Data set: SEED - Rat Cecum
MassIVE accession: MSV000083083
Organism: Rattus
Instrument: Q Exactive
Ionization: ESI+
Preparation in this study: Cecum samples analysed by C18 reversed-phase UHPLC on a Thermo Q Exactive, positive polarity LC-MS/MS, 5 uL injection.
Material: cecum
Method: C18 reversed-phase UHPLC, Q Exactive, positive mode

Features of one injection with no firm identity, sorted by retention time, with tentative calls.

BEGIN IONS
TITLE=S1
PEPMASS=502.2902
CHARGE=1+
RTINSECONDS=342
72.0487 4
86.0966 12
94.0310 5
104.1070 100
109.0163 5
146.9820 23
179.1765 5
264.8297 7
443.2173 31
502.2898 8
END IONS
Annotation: Likely formula C23H46NO7P ([M+Na]+, ion C23H46NNaO7P+). Likely class: Glycerophospholipids. Confidence 0.97.
Peak assignments: 502.2898: precursor | 443.2173: C20H37NaO7P+ (loss of C3H9N) | 146.9820: C2H5NaO4P+ | 104.1070: C5H14NO+ | 86.0966: C5H12N+

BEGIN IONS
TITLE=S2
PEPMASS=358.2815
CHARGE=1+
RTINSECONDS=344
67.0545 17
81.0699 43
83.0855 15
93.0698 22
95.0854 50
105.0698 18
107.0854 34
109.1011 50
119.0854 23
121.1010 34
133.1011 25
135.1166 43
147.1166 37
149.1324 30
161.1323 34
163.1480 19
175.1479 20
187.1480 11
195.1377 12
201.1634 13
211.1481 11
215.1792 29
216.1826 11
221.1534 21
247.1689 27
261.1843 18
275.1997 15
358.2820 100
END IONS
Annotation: By mass alone: 163.1480 C12H19+, 161.1323 C12H17+, 149.1324 C11H17+, 147.1166 C11H15+, 135.1166 C10H15+, 133.1011 C10H13+, 121.1010 C9H13+, 119.0854 C9H11+, 109.1011 C8H13+, 107.0854 C8H11+, 105.0698 C8H9+, 95.0854 C7H11+, 93.0698 C7H9+, 83.0855 C6H11+, 81.0699 C6H9+, 67.0545 C5H7+.

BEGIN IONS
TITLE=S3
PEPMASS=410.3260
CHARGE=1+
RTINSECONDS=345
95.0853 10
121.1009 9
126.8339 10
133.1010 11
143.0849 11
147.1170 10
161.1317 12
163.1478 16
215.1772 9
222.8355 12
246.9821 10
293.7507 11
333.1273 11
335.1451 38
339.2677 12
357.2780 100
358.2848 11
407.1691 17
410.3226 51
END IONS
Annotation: By mass alone: 163.1478 C12H19+, 147.1170 C11H15+, 143.0849 C11H11+, 133.1010 C10H13+, 121.1009 C9H13+, 95.0853 C7H11+.

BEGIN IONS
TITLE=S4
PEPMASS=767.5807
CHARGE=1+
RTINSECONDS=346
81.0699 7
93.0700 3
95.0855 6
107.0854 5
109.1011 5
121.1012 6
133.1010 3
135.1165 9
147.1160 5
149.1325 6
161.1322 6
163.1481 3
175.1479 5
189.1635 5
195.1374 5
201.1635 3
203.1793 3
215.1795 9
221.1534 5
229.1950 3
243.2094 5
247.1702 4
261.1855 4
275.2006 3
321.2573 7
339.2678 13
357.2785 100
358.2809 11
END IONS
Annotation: Tentatively CC(CCC(=O)OC1CCC2(C)C(CCC3C2CC(O)C2(C)C(C(C)CCC(=O)O)CCC32)C1)C1CCC2C3CCC4CC(O)CCC4(C)C3CC(O)C12C or a related isomer (C48H78O7, [M+H]+). Confidence 0.51.
Peak assignments: 357.2785: C24H37O2+ | 339.2678: C24H35O+ | 321.2573: C24H33+ | 221.1534: C14H21O2+ | 215.1795: C16H23+ | 195.1374: C12H19O2+ | 189.1635: C14H21+ | 175.1479: C13H19+ | 161.1322: C12H17+ | 149.1325: C11H17+ | 147.1160: C11H15+ | 135.1165: C10H15+ | 121.1012: C9H13+ | 109.1011: C8H13+ | 107.0854: C8H11+ | 95.0855: C7H11+ | 81.0699: C6H9+

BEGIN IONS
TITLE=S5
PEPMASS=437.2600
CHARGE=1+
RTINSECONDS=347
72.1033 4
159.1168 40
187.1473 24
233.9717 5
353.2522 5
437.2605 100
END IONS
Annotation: Candidate ion formulas, none certain: C18H37N4O8+ (score 0.10, explains 76%). By mass alone: 159.1168 C12H15+.

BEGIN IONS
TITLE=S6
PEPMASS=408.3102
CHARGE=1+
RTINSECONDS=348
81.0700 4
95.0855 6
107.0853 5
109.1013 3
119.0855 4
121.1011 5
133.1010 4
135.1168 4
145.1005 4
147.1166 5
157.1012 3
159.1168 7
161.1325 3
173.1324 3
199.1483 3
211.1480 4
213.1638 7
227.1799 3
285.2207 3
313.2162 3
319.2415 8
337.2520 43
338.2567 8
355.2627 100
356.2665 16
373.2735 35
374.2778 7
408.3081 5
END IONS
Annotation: Tentatively 7alpha-hydroxy-3-oxo-5beta-cholan-24-oate, CC(CCC(=O)O)C1CCC2C3C(O)CC4CC(=O)CCC4(C)C3CCC12C or a related isomer (C24H38O4, [M+NH4]+). Likely class: Steroids and steroid derivatives. Confidence 0.68.
Structure candidates for C24H38O4 [M+NH4]+, most likely first: 0.30 Apocholic acid, CC(CCC(=O)O)C1CCC2=C3CCC4CC(O)CCC4(C)C3CC(O)C21C | 0.12 7alpha-hydroxy-3-oxo-5beta-cholan-24-oate, CC(CCC(=O)O)C1CCC2C3C(O)CC4CC(=O)CCC4(C)C3CCC12C | 0.58 something else
Peak assignments: 408.3081: precursor | 373.2735: C24H37O3+ (loss of H2O + NH3) | 355.2627: C24H35O2+ (loss of 2 H2O + NH3) | 337.2520: C24H33O+ (loss of H9NO3) | 319.2415: C24H31+ (loss of H11NO4) | 213.1638: C16H21+ | 159.1168: C12H15+ | 147.1166: C11H15+ | 145.1005: C11H13+ | 135.1168: C10H15+ | 121.1011: C9H13+ | 119.0855: C9H11+ | 107.0853: C8H11+ | 95.0855: C7H11+ | 81.0700: C6H9+

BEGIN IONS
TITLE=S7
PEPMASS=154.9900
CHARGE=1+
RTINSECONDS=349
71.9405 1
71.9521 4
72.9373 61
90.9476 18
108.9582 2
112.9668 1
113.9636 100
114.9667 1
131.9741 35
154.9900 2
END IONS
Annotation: Reads as inorganic or metal-containing ion. Confidence 0.80.

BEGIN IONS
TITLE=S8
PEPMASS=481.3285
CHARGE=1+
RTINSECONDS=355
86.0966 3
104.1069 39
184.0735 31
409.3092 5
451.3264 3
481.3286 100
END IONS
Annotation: By mass alone: 104.1069 C5H14NO+, 86.0966 C5H12N+.

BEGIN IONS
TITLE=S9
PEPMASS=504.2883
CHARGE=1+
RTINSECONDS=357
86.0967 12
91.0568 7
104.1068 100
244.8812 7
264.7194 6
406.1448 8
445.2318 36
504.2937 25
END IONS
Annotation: Tentatively 2-hexadecanoylthio-1-ethylphosphorylcholine, CCCCCCCCCCCCCCCC(=O)SCCOP(=O)([O-])OCC[N+](C)(C)C or a related isomer (C23H48NO5PS, [M+Na]+). Confidence 0.59.
Structure candidates for C23H48NO5PS [M+Na]+, most likely first: 0.59 2-hexadecanoylthio-1-ethylphosphorylcholine, CCCCCCCCCCCCCCCC(=O)SCCOP(=O)([O-])OCC[N+](C)(C)C | 0.41 something else
Peak assignments: 504.2937: precursor | 104.1068: C5H14NO+ | 91.0568: C4H11S+ | 86.0967: C5H12N+

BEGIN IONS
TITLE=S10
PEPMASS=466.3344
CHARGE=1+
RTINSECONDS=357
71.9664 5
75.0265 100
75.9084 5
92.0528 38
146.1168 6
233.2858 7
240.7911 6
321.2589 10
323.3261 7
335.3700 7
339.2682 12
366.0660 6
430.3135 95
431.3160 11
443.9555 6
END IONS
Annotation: Tentatively CSCCNC(=O)CCC(C)C1CCC2C3CCC4CC(O)CCC4(C)C3CC(O)C12C or a related isomer (C27H47NO3S, [M+H]+). Likely class: Steroids and steroid derivatives. Confidence 0.52.
Structure candidates for C27H47NO3S [M+H]+, most likely first: 0.38 CSCCNC(=O)CCC(C)C1CCC2C3CCC4CC(O)CCC4(C)C3CC(O)C12C | 0.19 CSCCNC(=O)CCC(C)C1CCC2C3C(O)CC4CC(O)CCC4(C)C3CCC12C | 0.43 something else
Peak assignments: 430.3135: C27H44NOS+ (loss of 2 H2O) | 339.2682: C24H35O+ | 146.1168: C7H16NO2+ | 92.0528: C3H10NS+ | 75.0265: C3H7S+

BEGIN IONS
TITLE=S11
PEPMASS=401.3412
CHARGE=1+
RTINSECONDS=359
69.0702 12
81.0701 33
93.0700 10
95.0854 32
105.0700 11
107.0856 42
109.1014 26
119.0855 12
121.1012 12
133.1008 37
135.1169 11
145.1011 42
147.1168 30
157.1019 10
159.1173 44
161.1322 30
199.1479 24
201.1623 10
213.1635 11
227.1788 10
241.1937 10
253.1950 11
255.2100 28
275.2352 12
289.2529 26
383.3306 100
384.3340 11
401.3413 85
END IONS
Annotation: Likely 5beta-cholestane-3alpha,7alpha,12alpha,26-tetrol, CC(CO)CCCC(C)C1CCC2C3C(O)CC4CC(O)CCC4(C)C3CC(O)C12C or a close isomer (C27H48O4, [M+H-2H2O]+). Likely class: Steroids and steroid derivatives. Confidence 0.78.
Structure candidates for C27H48O4 [M+H-2H2O]+, most likely first: 0.25 5beta-cholestane-3alpha,7alpha,12alpha,26-tetrol, CC(CO)CCCC(C)C1CCC2C3C(O)CC4CC(O)CCC4(C)C3CC(O)C12C | 0.75 something else
Peak assignments: 401.3413: precursor | 383.3306: C27H43O+ (loss of H2O) | 289.2529: C20H33O+ | 255.2100: C19H27+ | 227.1788: C17H23+ | 213.1635: C16H21+ | 199.1479: C15H19+ | 161.1322: C12H17+ | 159.1173: C12H15+ | 157.1019: C12H13+ | 147.1168: C11H15+ | 145.1011: C11H13+ | 135.1169: C10H15+ | 133.1008: C10H13+ | 121.1012: C9H13+ | 119.0855: C9H11+ | 109.1014: C8H13+ | 107.0856: C8H11+ | 105.0700: C8H9+ | 95.0854: C7H11+ | 93.0700: C7H9+ | 81.0701: C6H9+ | 69.0702: C5H9+

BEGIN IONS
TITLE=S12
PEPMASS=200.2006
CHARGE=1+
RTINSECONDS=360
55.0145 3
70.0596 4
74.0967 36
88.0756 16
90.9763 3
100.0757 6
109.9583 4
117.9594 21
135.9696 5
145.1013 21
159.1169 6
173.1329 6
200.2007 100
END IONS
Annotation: Likely formula C12H25NO ([M+H]+, ion C12H26NO+).

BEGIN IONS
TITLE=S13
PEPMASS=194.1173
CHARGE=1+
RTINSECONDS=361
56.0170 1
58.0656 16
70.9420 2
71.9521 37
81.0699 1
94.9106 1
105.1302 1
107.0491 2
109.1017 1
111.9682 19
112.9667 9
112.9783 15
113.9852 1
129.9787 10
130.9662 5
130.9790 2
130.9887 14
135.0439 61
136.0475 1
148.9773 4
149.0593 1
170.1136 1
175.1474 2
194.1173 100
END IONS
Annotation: Likely formula C11H16NO2 ([M]+, ion C11H16NO2+).

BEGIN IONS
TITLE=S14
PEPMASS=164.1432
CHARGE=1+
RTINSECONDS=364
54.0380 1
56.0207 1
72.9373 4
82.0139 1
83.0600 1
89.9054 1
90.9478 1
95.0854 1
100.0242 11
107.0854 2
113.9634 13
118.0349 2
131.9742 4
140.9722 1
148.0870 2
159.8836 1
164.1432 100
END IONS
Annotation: Reads as inorganic or metal-containing ion. This scan alone may not settle the call. Confidence 0.78.

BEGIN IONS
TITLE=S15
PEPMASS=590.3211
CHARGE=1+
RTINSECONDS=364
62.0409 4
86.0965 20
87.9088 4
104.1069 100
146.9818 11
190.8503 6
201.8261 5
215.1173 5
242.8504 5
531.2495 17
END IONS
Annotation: Tentatively the lipid LPC 22:6 (C30H50NO7P, [M+Na]+). Confidence 0.60.
Peak assignments: 531.2495: C27H41NaO7P+ (loss of C3H9N) | 146.9818: C2H5NaO4P+ | 104.1069: C5H14NO+ | 86.0965: C5H12N+

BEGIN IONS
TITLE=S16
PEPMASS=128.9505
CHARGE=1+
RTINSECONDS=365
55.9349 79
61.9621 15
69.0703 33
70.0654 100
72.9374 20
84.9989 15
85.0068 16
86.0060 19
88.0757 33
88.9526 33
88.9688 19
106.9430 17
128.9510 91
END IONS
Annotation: Likely iron adduct ion: FeC2H3NO2+. This scan alone may not settle the call. Confidence 0.95.

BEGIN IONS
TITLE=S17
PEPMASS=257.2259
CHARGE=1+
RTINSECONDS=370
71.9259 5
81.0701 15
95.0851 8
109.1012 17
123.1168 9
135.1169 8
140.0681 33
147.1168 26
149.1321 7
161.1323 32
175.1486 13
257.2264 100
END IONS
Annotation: Ion formula C19H29+; adduct and structure open. Confidence 1.00.
Structure candidates, most likely first: 0.30 Androstane-3,17-diol, CC12CCC3C(CCC4CC(O)CCC43C)C1CCC2O as [M+H-2H2O]+ | 0.11 Androstenol, CC12C=CCC1C1CCC3CC(O)CCC3(C)C1CC2 as [M+H-H2O]+ | 0.09 CC12CCCC=C1CCC1C2CCC2(C)C(O)CCC12 as [M+H-H2O]+ | 0.04 CC12CCCCC1=CCC1C2=CCC2(C)CCCC12 as [M+H]+ | 0.46 something else
Peak assignments: 257.2264: precursor | 175.1486: C13H19+ (loss of C6H10) | 161.1323: C12H17+ (loss of C7H12) | 149.1321: C11H17+ | 147.1168: C11H15+ | 135.1169: C10H15+ | 123.1168: C9H15+ | 109.1012: C8H13+ | 95.0851: C7H11+ | 81.0701: C6H9+

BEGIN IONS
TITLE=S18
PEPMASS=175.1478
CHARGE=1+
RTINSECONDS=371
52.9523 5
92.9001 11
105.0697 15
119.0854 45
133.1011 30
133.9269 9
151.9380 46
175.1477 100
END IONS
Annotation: Ion formula C13H19+; adduct and structure open. Confidence 1.00.
Peak assignments: 175.1477: precursor | 133.1011: C10H13+ (loss of C3H6) | 119.0854: C9H11+ (loss of C4H8) | 105.0697: C8H9+ (loss of C5H10)

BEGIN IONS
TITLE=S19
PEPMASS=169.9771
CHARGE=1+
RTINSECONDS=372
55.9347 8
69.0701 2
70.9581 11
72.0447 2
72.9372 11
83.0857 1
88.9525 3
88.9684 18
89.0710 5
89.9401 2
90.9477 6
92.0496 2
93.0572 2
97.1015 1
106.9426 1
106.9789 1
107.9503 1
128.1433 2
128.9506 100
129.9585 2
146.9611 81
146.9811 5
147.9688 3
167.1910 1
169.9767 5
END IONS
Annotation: Reads as inorganic or metal-containing ion. Confidence 0.80.
